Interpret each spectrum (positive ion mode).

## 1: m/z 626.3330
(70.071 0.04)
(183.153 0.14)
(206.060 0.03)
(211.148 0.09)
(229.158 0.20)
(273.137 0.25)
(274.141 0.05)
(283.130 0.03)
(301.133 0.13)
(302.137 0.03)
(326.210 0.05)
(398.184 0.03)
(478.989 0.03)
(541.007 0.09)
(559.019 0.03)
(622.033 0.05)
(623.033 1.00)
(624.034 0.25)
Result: C31H44N7O7+; most likely C31H43N7O7 as [M+H]+. No structure assigned. Much of the strong signal is not assigned to this ion. Elutes at 4.3 min.

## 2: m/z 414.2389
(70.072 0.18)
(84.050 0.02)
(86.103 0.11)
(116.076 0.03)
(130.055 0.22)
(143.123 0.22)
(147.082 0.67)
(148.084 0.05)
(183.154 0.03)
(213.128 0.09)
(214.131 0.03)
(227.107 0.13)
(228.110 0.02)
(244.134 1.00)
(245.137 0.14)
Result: C18H32N5O6+; most likely C18H31N5O6 as [M+H]+. No structure assigned. A better scan would help confirm this. Elutes at 2.5 min.
Structure candidates for C18H31N5O6 [M+H]+, most likely first: 0.09 CCC(C)C(NC(=O)CN)C(=O)N1CCCC1C(=O)NC(CCC(N)=O)C(=O)O (in silico) | 0.04 CC(C)CC(NC(=O)CN)C(=O)N1CCCC1C(=O)NC(CCC(N)=O)C(=O)O (in silico) | 0.87 not listed
Assigned peaks: 244.134 = C15H18NO2+ loss of C3H14N4O4 | 227.107 = C15H15O2+ loss of C3H17N5O4 | 213.128 = C15H17O+ | 147.082 = C10H11O+

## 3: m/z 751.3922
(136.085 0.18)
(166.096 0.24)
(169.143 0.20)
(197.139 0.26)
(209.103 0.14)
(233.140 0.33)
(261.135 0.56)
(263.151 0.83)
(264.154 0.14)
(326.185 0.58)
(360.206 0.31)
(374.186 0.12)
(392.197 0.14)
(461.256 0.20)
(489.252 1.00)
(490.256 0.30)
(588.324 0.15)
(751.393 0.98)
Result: Tentative formulas, best first: C40H55N4O10+ 0.11. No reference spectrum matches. Elutes at 3.4 min.

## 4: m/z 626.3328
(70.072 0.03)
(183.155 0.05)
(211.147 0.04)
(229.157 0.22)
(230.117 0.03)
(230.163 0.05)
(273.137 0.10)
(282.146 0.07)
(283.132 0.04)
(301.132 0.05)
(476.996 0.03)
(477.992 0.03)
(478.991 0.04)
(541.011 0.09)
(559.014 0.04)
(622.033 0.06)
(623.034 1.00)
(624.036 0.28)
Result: C31H44N7O7+; most likely C31H43N7O7 as [M+H]+. No structure assigned. Much of the strong signal is not assigned to this ion. Elutes at 4.4 min.

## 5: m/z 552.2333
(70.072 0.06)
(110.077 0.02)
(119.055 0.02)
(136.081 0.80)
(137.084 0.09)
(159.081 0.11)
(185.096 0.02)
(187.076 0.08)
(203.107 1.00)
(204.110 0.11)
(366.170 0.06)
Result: C24H34N5O10+; most likely C24H33N5O10 as [M+H]+. No structure assigned. A better scan would help confirm this. Elutes at 2.5 min.
Structure candidates for C24H33N5O10 [M+H]+, most likely first: 0.49 CC(NC(=O)C(N)CC(=O)O)C(=O)NC(Cc1ccc(O)cc1)C(=O)N1CCCC1C(=O)NC(CO)C(=O)O | 0.51 not listed
Assigned peaks: 203.107 = C13H15O2+ | 187.076 = C12H11O2+ | 159.081 = C11H11O+

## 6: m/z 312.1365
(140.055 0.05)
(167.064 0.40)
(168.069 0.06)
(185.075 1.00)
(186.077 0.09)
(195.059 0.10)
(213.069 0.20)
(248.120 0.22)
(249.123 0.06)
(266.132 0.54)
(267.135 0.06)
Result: Neutral losses: CH2O2 to 266.132, CH2O2 + H2O to 248.120. Tentative formulas, best first: C14H22N3O3S+ 0.17. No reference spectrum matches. Elutes at 5.1 min.

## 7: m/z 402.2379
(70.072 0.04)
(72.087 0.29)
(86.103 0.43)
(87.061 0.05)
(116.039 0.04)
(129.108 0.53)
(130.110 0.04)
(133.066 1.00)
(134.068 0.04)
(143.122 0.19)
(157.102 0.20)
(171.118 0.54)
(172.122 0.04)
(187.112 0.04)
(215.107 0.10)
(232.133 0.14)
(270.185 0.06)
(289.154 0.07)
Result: Tentative composition C17H32N5O6+. The call may need more than this one scan. Elutes at 2.5 min.
Assigned peaks: 232.133 = C14H18NO2+ loss of C3H14N4O4 | 215.107 = C14H15O2+ loss of C3H17N5O4 | 171.118 = C13H15+ | 157.102 = C12H13+ | 133.066 = C9H9O+

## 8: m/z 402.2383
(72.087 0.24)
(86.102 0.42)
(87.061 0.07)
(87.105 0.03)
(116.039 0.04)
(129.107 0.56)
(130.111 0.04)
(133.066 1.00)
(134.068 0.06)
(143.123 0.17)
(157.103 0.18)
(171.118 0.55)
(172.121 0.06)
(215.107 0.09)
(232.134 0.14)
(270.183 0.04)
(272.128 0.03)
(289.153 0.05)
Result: Tentative composition C17H32N5O6+. The call may need more than this one scan. Elutes at 2.5 min.
Assigned peaks: 270.183 = C13H24N3O3+ loss of C4H8N2O3 | 232.134 = C14H18NO2+ loss of C3H14N4O4 | 215.107 = C14H15O2+ loss of C3H17N5O4 | 171.118 = C13H15+ | 157.103 = C12H13+ | 133.066 = C9H9O+

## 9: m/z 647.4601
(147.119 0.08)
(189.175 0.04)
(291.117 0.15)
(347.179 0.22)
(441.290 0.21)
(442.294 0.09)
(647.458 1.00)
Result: Formula: undetermined. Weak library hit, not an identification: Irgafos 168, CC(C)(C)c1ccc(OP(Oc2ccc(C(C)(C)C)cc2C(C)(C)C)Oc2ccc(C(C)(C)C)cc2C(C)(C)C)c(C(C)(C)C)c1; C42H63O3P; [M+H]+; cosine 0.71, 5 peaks. Elutes at 7.6 min.

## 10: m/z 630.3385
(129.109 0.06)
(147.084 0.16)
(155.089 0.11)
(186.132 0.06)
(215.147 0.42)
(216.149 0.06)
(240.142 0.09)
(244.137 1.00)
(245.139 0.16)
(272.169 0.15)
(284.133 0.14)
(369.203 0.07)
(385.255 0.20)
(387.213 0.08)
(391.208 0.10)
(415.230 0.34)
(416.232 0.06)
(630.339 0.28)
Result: Tentative composition C27H46N7O10+. The selected precursor is its M+2 isotope peak. Elutes at 2.9 min.

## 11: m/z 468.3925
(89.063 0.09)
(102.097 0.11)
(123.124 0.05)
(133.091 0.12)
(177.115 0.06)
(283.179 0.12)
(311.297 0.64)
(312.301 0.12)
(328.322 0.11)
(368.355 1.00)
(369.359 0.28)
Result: Tentative composition C24H54NO7+. A better scan would help confirm this. Elutes at 6.3 min.

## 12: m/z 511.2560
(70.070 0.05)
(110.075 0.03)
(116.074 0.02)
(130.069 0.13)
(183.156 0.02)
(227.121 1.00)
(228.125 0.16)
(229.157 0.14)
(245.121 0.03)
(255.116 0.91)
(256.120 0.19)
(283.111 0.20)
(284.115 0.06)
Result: C27H35N4O6+; most likely C27H34N4O6 as [M+H]+. No structure assigned. Elutes at 4.2 min.

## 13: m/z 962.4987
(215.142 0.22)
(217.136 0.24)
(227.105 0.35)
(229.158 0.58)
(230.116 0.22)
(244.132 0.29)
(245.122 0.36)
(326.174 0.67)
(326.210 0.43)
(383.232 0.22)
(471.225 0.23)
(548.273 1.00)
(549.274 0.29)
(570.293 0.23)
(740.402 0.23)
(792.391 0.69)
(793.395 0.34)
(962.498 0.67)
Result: C48H68N9O12+; most likely C48H67N9O12 as [M+H]+. No structure assigned. A better scan would help confirm this. Elutes at 3.8 min.
Structure candidates for C48H67N9O12 [M+H]+, most likely first: 0.12 CC(NC(=O)C(N)C(C)C)C(=O)N1CCCC1C(=O)NC(Cc1ccccc1)C(=O)N1CCCC1C(=O)NC(CCC(=O)O)C(=O)NC(C(=O)NC(Cc1ccccc1)C(=O)NCC(=O)O)C(C)C (in silico) | 0.88 not listed
Assigned peaks: 962.498 = C48H68N9O12+ precursor | 229.158 = C16H21O+ | 217.136 = C13H17N2O+ | 215.142 = C15H19O+

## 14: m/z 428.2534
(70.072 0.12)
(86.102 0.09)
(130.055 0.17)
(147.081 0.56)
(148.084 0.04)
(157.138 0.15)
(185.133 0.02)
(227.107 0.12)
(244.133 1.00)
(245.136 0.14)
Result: Tentative composition C19H34N5O6+. Elutes at 2.4 min.
Structure candidates for C19H33N5O6 [M+H]+, most likely first: 0.09 CCC(C)C(NC(=O)C(C)N)C(=O)N1CCCC1C(=O)NC(CCC(N)=O)C(=O)O (in silico) | 0.04 CC(C)CC(NC(=O)C(C)N)C(=O)N1CCCC1C(=O)NC(CCC(N)=O)C(=O)O (in silico) | 0.87 not listed
Assigned peaks: 227.107 = C15H15O2+ | 147.081 = C10H11O+

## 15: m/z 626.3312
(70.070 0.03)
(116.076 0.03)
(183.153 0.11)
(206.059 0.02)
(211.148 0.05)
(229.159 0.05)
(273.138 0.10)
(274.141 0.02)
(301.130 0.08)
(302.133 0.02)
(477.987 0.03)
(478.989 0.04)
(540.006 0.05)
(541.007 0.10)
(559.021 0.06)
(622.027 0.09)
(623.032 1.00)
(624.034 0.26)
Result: C31H44N7O7+; most likely C31H43N7O7 as [M+H]+. No structure assigned. Much of the strong signal is not assigned to this ion. Elutes at 4.5 min.

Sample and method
Source: Staphylococcus aureus
Mass spectrometer: maXis
Preparation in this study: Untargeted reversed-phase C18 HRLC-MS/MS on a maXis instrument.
Method: RP-C18 untargeted LC-MS/MS, maXis
Medium: RPMI
Title: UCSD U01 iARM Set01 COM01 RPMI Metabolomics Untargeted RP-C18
